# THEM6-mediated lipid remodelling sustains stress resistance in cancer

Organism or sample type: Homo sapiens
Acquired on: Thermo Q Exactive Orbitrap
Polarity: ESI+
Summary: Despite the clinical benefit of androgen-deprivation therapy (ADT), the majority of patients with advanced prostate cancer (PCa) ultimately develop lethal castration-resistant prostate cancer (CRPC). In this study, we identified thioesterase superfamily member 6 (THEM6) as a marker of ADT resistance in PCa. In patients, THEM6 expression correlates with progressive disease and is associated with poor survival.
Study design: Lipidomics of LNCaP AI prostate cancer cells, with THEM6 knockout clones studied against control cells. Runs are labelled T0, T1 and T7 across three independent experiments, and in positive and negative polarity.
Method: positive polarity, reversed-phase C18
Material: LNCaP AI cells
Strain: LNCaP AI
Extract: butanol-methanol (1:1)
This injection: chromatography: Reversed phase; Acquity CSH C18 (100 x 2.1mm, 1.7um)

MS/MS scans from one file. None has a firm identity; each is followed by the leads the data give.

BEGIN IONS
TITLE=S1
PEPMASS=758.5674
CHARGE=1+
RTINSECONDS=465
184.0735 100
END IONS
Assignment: C42H81NO8P+; most likely C42H80NO8P as [M+H]+. No structure assigned. Likely class: Glycerophospholipids. (p = 0.89)

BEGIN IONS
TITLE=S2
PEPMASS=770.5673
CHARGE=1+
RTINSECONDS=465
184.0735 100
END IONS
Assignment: Tentative composition C43H81NO8P+.

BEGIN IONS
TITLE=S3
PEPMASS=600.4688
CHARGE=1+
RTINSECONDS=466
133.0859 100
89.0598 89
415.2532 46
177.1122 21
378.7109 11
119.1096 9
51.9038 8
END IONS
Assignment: Likely Polidocanol, CCCCCCCCCCCCOCCOCCOCCOCCOCCOCCOCCOCCOCCO or a close isomer (C30H62O10, [M+NH4]+). Likely class: Organooxygen compounds. (p = 0.71).
Possible structures for C30H62O10 [M+NH4]+ (probability): 0.71 Polidocanol, CCCCCCCCCCCCOCCOCCOCCOCCOCCOCCOCCOCCOCCO; 0.29 not listed

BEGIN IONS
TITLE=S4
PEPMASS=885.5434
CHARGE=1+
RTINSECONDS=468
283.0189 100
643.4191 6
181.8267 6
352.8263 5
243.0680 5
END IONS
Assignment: A weak lead: PI 36:2, C45H83O13P, [M+Na]+. A better scan would help confirm this. (p = 0.64)

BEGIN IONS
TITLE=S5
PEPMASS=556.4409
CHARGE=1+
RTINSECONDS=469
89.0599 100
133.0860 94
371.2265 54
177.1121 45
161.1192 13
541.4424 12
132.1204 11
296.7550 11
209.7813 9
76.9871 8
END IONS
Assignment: Assigned ions: 371.2265 C16H35O9+, 177.1121 C8H17O4+, 133.0860 C6H13O3+, 89.0599 C4H9O2+, 76.9871 CHO4+. Likely Octaethylene glycol monododecyl ether, CCCCCCCCCCCCOCCOCCOCCOCCOCCOCCOCCOCCO or a close isomer (C28H58O9, [M+NH4]+). Likely class: Organooxygen compounds. (p = 0.74).
Possible structures for C28H58O9 [M+NH4]+ (probability): 0.74 Octaethylene glycol monododecyl ether, CCCCCCCCCCCCOCCOCCOCCOCCOCCOCCOCCOCCO; 0.26 not listed

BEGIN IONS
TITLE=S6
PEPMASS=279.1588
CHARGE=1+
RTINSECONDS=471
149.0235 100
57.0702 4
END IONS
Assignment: Tentatively MEHP, CCCCC(CC)COC(=O)c1ccccc1C(=O)O (C16H22O4, [M+H]+). Likely class: Benzene and substituted derivatives. (p = 0.66).
Possible structures for C16H22O4 [M+H]+ (probability): 0.66 MEHP, CCCCC(CC)COC(=O)c1ccccc1C(=O)O; 0.04 Octyl hydrogen phthalate, CCCCCCCCOC(=O)c1ccccc1C(=O)O; 0.30 not listed

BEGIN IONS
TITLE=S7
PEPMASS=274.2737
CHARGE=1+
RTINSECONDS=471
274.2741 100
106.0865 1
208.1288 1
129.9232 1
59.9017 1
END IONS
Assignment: Tentative composition C16H36NO2+.

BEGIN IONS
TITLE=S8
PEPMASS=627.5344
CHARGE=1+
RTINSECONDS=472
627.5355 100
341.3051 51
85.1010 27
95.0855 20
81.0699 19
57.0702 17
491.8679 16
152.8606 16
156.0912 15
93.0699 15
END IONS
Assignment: C41H71O4+; most likely C41H72O5 as [M+H-H2O]+. No structure assigned. A better scan would help confirm this. (p = 0.74)

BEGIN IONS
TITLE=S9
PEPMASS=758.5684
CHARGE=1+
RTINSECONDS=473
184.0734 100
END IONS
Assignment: C42H81NO8P+; most likely C42H80NO8P as [M+H]+. No structure assigned. Likely class: Glycerophospholipids. (p = 0.89)

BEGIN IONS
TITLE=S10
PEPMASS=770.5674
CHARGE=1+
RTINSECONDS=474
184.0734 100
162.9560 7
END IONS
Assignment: Tentative composition C43H81NO8P+. (p = 0.81)

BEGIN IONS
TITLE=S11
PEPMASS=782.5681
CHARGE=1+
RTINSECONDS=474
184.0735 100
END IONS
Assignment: Likely the lipid PC 36:4 (C44H80NO8P, [M+H]+). (p = 0.74)

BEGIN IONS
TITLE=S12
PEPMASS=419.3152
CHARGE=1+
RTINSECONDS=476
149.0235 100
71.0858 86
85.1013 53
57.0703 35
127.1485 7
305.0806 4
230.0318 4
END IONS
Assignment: By mass alone: 127.1485 C9H19+, 85.1013 C6H13+, 71.0858 C5H11+, 57.0703 C4H9+. Formula candidates: C26H43O4+ (score 0.82, explains 85%). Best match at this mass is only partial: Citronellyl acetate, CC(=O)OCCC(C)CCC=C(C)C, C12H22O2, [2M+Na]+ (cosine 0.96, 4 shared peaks).

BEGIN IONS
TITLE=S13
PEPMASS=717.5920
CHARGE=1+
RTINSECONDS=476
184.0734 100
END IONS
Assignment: Likely the lipid SM 35:1;O2 (C40H81N2O6P, [M+H]+). (p = 0.72)

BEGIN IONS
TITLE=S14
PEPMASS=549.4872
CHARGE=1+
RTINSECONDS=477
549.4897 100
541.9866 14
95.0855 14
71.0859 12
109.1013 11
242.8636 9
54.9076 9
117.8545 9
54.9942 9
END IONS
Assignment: Tentative composition C35H65O4+.

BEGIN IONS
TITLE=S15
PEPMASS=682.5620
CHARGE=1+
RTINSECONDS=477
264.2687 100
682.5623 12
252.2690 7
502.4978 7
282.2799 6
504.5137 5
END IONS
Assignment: Likely the lipid HexCer 34:1;O2 (C40H77NO8, [M+H-H2O]+). (p = 0.81)

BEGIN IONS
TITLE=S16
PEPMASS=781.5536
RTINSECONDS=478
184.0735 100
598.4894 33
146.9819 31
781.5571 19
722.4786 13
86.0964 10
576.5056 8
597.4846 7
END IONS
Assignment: Losses from the precursor: C3H9N to 722.4786. By mass alone: 86.0964 C5H12N+. No formula scored well. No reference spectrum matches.
